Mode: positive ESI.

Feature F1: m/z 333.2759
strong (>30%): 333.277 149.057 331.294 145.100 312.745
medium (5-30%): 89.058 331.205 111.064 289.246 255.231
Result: Losses from the precursor: C6H6 to 255.231. Small ions: 89.058 C4H9O2+. Commonly read as 89.058 (polyethylene glycol unit), though other structures fit. RT 7.2 min.

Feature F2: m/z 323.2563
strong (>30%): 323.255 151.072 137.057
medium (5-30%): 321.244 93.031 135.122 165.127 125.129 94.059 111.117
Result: Small ions: 111.117 C8H15+. RT 7.0 min.

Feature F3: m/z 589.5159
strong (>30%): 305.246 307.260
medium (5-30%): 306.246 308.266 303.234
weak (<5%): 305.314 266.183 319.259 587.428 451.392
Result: Tentative composition C36H70NaO4+. Confidence 0.54. RT 7.4 min.

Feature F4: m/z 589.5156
strong (>30%): 305.244 307.260 [C18H36NaO2+]
medium (5-30%): 306.248
weak (<5%): 308.264 325.273 265.164 304.261 291.231 253.125 237.182
Result: Tentative composition C36H70NaO4+. Confidence 0.54. RT 7.2 min.

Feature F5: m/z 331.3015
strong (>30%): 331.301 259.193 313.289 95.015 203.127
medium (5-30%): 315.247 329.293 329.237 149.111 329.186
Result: Losses from the precursor: H2O to 313.289. RT 7.4 min.

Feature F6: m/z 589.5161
strong (>30%): 305.244
medium (5-30%): 307.261 306.249 308.261 303.224
weak (<5%): 291.235 [C19H31O2+] 406.245 195.104 311.252 507.436
Result: Tentative composition C36H70NaO4+. Confidence 0.54. RT 7.2 min.

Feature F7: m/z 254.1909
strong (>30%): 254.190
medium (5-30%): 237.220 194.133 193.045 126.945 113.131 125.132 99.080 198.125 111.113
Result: Small ions: 125.132 C9H17+, 113.131 C8H17+. RT 7.3 min.

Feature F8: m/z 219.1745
strong (>30%): 219.176 [precursor] 177.127 [C12H17O+]
medium (5-30%): 178.129 176.985 131.000
weak (<5%): 161.096 [C11H13O+] 179.118 176.959 162.101 201.044
Result: Tentative composition C15H23O+. Confidence 0.75. RT 7.3 min.
Chance of each structure for C15H22O [M+H]+: Germazone, CC(C)=C1CC2C3(C)CCCC2(C)C3C1=O: 11% | not listed: 89%

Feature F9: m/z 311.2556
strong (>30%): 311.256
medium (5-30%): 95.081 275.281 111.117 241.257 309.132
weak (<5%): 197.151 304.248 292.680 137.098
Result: Losses from the precursor: HCl to 275.281. Small ions: 111.117 C8H15+. RT 7.1 min.

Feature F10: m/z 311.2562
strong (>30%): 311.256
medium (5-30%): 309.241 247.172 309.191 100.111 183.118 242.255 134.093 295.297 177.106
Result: Small ions: 100.111 C6H14N+. RT 7.1 min.

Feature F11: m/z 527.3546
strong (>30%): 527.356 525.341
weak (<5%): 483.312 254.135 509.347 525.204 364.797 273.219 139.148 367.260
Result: No confident match or formula. RT 7.4 min.

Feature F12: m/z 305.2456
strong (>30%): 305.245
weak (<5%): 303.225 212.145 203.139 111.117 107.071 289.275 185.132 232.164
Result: Tentative composition C18H34NaO2+. This ion alone may not settle the call. RT 7.0 min.

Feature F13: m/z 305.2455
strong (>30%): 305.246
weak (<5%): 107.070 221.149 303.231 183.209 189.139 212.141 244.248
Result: Tentative composition C18H34NaO2+. This ion alone may not settle the call. RT 7.0 min.

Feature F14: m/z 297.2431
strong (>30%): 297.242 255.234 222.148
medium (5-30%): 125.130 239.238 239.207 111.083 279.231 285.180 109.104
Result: Tentative composition C18H33O3+. Some main peaks are unassigned, so the spectrum may be mixed. RT 7.1 min.

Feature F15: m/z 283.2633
strong (>30%): 283.263 [precursor]
medium (5-30%): 267.270 265.251 [C18H33O+] 123.117 [C9H15+] 247.240 [C18H31+] 95.084 [C7H11+] 121.100 [C9H13+] 93.068 [C7H9+] 96.088 266.256
Result: The ion is C18H35O2+. Confidence 0.98. RT 7.2 min.

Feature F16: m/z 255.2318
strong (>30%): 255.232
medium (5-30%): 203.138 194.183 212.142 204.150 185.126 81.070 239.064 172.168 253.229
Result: Tentative composition C16H31O2+. This scan alone may not settle the call. RT 7.3 min.

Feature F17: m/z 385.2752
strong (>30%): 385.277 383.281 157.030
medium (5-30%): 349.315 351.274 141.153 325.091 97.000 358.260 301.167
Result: Unknown. RT 7.3 min.

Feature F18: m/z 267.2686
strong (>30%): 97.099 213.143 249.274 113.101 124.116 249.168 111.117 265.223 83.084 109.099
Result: Small ions: 111.117 C8H15+, 83.084 C6H11+. RT 7.5 min.

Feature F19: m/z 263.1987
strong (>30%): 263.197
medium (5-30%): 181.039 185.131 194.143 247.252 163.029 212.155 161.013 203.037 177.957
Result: Not annotated. RT 7.1 min.

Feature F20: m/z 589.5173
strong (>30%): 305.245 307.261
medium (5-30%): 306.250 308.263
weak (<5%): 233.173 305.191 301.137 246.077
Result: Tentative composition C36H70NaO4+. Confidence 0.54. RT 7.3 min.

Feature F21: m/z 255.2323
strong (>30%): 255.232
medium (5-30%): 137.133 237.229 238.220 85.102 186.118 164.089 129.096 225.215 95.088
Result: Tentative composition C16H31O2+. RT 7.4 min.

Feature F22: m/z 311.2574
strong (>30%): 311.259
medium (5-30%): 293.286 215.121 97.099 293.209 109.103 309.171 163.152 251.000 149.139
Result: Tentative composition C19H35O3+. This ion alone may not settle the call. RT 7.0 min.

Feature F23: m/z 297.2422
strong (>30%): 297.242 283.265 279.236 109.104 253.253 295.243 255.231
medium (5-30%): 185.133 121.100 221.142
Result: Tentative composition C18H33O3+. Some main peaks are unassigned, so the spectrum may be mixed. RT 7.1 min.

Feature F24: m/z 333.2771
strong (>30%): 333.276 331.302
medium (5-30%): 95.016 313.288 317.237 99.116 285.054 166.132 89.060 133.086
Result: Small ions: 99.116 C7H15+, 89.060 C4H9O2+. Commonly read as 89.060 (polyethylene glycol unit), though other structures fit. RT 7.1 min.

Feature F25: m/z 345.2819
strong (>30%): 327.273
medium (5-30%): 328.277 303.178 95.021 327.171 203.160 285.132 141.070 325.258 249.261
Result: Losses from the precursor: H2O to 327.273. Ranked ion formulas (unconfirmed): C20H41O2S+ (30% of fragment height). Top candidate: [M+H]+ of C20H40O2S. RT 7.0 min.

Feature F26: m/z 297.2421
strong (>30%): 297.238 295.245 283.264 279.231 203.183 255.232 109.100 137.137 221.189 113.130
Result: Losses from the precursor: H2O to 279.231, C2H2O to 255.232. RT 7.0 min.

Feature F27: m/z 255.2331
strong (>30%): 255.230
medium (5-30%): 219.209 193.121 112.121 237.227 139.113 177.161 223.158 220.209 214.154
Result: Tentative composition C16H31O2+. RT 7.4 min.

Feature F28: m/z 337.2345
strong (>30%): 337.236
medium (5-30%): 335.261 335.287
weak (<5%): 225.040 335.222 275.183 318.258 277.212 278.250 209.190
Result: Tentative composition C18H34NaO4+. This ion alone may not settle the call. RT 7.4 min.

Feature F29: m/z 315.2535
strong (>30%): 203.127 [C10H19O4+] 259.191 [C14H27O4+] 255.230 [C16H31O2+] 219.214 297.279
medium (5-30%): 121.101 [C9H13+] 148.043 279.267 163.168 255.259
Result: Likely formula C18H34O4 ([M+H]+, ion C18H35O4+). Likely class: Fatty Acyls. Confidence 0.83. RT 7.4 min.
Chance of each structure for C18H34O4 [M+H]+: Dibutyl sebacate, CCCCOC(=O)CCCCCCCCC(=O)OCCCC: 32% | 10-octoxy-10-oxodecanoic acid, CCCCCCCCOC(=O)CCCCCCCCC(=O)O: 6% | 11-acetyloxyhexadecanoic acid, CCCCCC(CCCCCCCCCC(=O)O)OC(C)=O: 6% | bis(2-methylpropyl) decanedioate, CC(C)COC(=O)CCCCCCCCC(=O)OCC(C)C: 3% | not listed: 53%

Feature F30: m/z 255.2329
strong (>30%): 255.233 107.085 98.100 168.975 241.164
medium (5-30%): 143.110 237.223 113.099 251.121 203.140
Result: A weak lead: FA 16:1, C16H30O2, [M+H]+. RT 7.3 min.

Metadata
Acquired on: maXis
Study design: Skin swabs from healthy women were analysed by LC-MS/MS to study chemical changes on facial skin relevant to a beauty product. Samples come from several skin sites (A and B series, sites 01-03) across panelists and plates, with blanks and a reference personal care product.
Run type: blank
Method: C18 reverse phase, ESI positive, maXis
Data set: Shiseido skin samples
